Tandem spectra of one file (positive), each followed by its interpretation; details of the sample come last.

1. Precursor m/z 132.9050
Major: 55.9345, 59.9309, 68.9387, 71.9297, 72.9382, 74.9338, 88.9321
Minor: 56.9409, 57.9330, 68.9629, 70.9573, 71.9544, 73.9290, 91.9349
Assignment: Likely inorganic or metal-containing ion.

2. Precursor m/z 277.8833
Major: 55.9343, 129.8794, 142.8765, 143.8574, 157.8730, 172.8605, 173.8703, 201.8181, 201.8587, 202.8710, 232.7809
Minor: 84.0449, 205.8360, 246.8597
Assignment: Likely inorganic or metal-containing ion.

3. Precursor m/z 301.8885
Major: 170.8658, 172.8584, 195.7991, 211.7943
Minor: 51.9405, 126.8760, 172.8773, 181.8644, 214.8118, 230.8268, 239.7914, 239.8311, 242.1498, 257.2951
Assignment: Likely inorganic or metal-containing ion.

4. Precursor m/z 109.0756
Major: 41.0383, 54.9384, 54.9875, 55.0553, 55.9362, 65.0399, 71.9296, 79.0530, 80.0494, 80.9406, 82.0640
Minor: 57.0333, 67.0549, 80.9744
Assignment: Likely formula C6H8N2 ([M+H]+, ion C6H9N2+).

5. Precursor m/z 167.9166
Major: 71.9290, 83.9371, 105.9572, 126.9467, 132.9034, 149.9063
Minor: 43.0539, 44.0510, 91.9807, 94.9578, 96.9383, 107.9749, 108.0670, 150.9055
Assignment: Likely inorganic or metal-containing ion.

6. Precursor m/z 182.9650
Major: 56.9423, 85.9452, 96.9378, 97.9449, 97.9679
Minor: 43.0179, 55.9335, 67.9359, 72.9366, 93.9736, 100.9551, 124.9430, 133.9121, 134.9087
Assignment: Likely inorganic or metal-containing ion.

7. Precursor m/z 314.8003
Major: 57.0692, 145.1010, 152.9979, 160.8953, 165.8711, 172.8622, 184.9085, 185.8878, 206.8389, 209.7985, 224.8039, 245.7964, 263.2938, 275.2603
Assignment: Likely inorganic or metal-containing ion.

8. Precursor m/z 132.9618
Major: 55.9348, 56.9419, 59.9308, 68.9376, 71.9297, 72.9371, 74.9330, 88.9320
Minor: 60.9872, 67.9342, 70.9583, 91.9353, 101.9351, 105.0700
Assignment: Likely inorganic or metal-containing ion.

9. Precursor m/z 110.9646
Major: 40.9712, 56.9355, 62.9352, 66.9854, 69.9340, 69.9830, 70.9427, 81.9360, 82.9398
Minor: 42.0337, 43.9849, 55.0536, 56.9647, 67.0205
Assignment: Likely inorganic or metal-containing ion.

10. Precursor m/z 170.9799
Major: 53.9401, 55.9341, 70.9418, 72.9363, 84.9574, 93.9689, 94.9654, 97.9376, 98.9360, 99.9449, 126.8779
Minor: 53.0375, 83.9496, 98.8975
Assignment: Likely inorganic or metal-containing ion.

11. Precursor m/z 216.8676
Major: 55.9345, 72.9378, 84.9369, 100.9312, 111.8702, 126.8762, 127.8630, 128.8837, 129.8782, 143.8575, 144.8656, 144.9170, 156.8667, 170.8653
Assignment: No confident formula. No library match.

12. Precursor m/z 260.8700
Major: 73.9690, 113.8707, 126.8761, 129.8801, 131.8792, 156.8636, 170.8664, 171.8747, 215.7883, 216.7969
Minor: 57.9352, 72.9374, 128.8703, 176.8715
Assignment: Likely inorganic or metal-containing ion.

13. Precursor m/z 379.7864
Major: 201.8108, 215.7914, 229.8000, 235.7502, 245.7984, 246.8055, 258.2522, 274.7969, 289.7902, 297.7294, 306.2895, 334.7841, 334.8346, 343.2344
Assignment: Likely inorganic or metal-containing ion.

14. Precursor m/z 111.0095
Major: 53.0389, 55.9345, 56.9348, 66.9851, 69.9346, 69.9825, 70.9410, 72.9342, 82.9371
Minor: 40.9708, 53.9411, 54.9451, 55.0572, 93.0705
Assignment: Likely inorganic or metal-containing ion.

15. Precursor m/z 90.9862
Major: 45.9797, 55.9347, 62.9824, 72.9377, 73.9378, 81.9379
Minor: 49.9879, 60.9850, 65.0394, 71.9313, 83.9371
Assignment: Likely inorganic or metal-containing ion.

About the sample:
Sample origin: Homo sapiens
Instrument: 6545 Q-TOF LC/MS
Title: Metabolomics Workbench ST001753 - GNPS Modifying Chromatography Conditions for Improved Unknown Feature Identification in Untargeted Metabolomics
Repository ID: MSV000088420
